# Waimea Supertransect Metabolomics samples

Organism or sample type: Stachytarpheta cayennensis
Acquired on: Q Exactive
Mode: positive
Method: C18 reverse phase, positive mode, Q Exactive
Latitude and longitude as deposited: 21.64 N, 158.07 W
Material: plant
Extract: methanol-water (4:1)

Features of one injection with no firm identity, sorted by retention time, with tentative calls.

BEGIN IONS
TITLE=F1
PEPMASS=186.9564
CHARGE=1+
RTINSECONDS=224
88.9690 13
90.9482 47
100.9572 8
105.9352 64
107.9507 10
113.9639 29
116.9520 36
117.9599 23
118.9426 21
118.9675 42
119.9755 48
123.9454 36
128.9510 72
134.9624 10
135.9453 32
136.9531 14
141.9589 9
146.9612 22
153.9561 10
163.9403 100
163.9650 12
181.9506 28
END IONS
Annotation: Reads as inorganic or metal-containing ion. (p = 0.80)

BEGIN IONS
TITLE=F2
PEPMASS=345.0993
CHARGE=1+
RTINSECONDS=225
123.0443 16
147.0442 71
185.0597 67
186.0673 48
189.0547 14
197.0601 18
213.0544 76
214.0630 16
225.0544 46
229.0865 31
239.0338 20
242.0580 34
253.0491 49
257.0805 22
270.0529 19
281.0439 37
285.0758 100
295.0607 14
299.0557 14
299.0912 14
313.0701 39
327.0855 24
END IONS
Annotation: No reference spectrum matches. No formula scored well.

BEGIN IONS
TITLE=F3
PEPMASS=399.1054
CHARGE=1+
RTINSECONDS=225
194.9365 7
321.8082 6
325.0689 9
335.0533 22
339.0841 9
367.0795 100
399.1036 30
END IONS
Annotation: Ion formula probably C19H20NaO8+. (p = 0.84).
Ranked candidates for C19H20O8 [M+Na]+: 0.11 Pseudoplacodiolic acid, COC12CC(=O)C(C(C)=O)=C(O)C1(C)c1c(O)c(C)c(O)c(C(C)=O)c1O2 | 0.89 none of these
Peaks: 325.0689: C16H14NaO6+ loss of C3H6O2 | 339.0841: C17H16NaO6+ loss of C2H4O2 | 367.0795: C18H16NaO7+ loss of CH4O | 399.1036: C19H20NaO8+ (precursor)

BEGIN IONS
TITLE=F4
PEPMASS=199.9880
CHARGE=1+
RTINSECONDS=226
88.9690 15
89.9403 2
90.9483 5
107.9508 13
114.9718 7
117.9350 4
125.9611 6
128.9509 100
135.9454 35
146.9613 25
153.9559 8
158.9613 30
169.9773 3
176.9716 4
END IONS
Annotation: Reads as inorganic or metal-containing ion. (p = 0.80)

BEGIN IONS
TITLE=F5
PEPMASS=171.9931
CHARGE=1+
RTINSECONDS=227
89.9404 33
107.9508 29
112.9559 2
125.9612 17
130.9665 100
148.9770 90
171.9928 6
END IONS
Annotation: Reads as inorganic or metal-containing ion. (p = 0.80)

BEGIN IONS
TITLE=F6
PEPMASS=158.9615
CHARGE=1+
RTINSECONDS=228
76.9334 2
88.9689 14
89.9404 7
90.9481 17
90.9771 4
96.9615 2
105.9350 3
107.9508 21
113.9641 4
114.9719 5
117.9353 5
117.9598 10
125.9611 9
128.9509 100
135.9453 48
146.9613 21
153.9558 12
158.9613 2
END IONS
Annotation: Reads as inorganic or metal-containing ion. (p = 0.80)

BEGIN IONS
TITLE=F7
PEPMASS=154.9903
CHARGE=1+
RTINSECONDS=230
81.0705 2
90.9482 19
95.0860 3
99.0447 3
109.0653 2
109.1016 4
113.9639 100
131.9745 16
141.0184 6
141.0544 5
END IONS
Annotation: Likely iron adduct ion: FeC4H7N2O+. (p = 0.86)

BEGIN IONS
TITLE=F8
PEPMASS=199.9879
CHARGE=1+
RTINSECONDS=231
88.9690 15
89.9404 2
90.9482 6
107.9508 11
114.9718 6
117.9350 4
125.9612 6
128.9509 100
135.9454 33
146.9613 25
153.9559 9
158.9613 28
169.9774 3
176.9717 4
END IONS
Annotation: Reads as inorganic or metal-containing ion. (p = 0.80)

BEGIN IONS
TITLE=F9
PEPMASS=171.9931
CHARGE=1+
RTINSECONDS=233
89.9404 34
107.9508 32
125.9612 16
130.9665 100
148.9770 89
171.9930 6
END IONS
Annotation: Reads as inorganic or metal-containing ion. (p = 0.80)

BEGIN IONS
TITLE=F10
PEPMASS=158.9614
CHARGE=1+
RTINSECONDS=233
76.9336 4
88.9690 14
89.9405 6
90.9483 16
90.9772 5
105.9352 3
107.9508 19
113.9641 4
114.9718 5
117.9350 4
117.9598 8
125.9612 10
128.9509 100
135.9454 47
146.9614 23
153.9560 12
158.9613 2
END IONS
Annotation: Reads as inorganic or metal-containing ion. (p = 0.80)

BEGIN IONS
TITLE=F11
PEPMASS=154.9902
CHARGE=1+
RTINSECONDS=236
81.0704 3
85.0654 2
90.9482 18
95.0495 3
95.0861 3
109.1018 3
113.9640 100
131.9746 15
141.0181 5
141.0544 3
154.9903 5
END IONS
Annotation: Likely iron adduct ion: FeC4H7N2O+. (p = 0.86)

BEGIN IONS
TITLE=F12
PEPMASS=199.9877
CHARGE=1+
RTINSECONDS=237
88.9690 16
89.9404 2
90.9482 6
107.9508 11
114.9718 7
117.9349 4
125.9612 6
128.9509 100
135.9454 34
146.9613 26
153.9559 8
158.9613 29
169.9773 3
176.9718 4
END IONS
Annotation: Reads as inorganic or metal-containing ion. (p = 0.80)

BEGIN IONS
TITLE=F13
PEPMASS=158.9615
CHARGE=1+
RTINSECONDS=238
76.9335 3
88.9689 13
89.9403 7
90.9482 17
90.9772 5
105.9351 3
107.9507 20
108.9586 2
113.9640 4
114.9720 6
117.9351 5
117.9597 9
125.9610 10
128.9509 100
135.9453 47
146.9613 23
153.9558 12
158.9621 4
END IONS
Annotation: Reads as inorganic or metal-containing ion. (p = 0.80)

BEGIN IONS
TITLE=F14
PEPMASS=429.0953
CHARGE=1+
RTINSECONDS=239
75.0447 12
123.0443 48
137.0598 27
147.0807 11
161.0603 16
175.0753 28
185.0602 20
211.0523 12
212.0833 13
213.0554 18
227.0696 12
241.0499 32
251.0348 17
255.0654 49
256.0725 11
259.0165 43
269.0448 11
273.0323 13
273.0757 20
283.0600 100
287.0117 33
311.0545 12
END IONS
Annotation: Ion formula probably C19H22ClO9+. (p = 0.54).
Peaks: 75.0447: C3H7O2+ | 123.0443: C7H7O2+ | 137.0598: C8H9O2+ | 147.0807: C10H11O+ | 161.0603: C10H9O2+ | 175.0753: C11H11O2+ | 185.0602: C12H9O2+ | 211.0523: C11H12ClO2+ | 212.0833: C14H12O2+• | 213.0554: C13H9O3+ | 273.0757: C15H13O5+ loss of C4H9ClO4 | 283.0600: C16H11O5+ loss of C3H11ClO4

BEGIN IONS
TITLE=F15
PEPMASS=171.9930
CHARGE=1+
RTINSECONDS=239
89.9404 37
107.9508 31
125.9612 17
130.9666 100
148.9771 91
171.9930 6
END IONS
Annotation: Reads as inorganic or metal-containing ion. (p = 0.80)

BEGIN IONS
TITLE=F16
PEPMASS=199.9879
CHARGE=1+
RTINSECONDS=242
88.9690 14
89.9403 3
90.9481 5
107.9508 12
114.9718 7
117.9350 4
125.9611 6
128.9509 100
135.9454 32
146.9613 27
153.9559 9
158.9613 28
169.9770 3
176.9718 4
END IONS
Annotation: Reads as inorganic or metal-containing ion. (p = 0.80)

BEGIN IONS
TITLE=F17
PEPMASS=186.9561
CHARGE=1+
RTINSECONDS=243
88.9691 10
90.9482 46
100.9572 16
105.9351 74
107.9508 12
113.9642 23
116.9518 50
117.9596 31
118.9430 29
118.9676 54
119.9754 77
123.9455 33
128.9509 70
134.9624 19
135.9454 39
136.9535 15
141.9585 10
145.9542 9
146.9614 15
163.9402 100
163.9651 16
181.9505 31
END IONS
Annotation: Reads as inorganic or metal-containing ion. (p = 0.80)

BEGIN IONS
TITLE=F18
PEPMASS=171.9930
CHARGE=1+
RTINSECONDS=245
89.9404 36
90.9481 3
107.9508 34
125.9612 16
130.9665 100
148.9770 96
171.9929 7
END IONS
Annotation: Reads as inorganic or metal-containing ion. (p = 0.80)

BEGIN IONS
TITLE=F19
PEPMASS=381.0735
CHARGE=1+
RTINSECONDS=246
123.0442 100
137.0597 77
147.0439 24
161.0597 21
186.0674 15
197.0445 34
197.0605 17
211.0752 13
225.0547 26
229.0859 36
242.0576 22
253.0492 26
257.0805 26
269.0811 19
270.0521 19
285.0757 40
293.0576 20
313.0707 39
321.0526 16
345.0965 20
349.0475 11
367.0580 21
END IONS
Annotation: Ion formula probably C18H18ClO7+. This ion alone may not settle the call. (p = 0.77).
Peaks: 123.0442: C7H7O2+ | 137.0597: C8H9O2+ | 147.0439: C9H7O2+ | 161.0597: C10H9O2+ | 186.0674: C12H10O2+• | 197.0445: C9H9O5+ loss of C9H9ClO2 | 197.0605: C13H9O2+ loss of C5H9ClO5 | 211.0752: C14H11O2+ loss of C4H7ClO5 | 225.0547: C14H9O3+ loss of C4H9ClO4 | 229.0859: C14H13O3+ loss of C4H5ClO4 | 242.0576: C14H10O4+• | 253.0492: C15H9O4+ loss of C3H9ClO3 | 257.0805: C15H13O4+ loss of C3H5ClO3 | 269.0811: C16H13O4+ loss of C2H5ClO3 | 270.0521: C15H10O5+• | 285.0757: C16H13O5+ loss of C2H5ClO2 | 293.0576: C15H14ClO4+ loss of C3H4O3 | 313.0707: C17H13O6+ loss of CH5ClO | 321.0526: C16H14ClO5+ loss of C2H4O2 | 345.0965: C18H17O7+ loss of HCl | 349.0475: C17H14ClO6+ loss of CH4O | 367.0580: C17H16ClO7+ loss of CH2

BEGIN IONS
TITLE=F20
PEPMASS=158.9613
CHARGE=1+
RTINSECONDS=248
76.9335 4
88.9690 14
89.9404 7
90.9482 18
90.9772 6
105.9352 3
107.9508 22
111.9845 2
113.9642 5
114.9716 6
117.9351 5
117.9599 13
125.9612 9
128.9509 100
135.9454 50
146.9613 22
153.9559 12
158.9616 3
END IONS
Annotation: Reads as inorganic or metal-containing ion. (p = 0.80)

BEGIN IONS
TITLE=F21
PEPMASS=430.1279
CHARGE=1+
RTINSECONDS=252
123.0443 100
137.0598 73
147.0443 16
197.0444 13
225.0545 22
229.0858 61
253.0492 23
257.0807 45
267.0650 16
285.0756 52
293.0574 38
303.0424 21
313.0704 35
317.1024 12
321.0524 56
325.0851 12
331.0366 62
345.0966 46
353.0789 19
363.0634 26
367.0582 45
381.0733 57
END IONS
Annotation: Reads as metal adduct ion. (p = 0.56)

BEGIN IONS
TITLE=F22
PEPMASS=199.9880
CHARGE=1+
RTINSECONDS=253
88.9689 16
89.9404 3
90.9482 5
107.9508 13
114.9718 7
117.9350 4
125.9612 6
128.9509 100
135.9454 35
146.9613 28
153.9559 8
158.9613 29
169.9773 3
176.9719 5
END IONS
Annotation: Reads as inorganic or metal-containing ion. (p = 0.80)
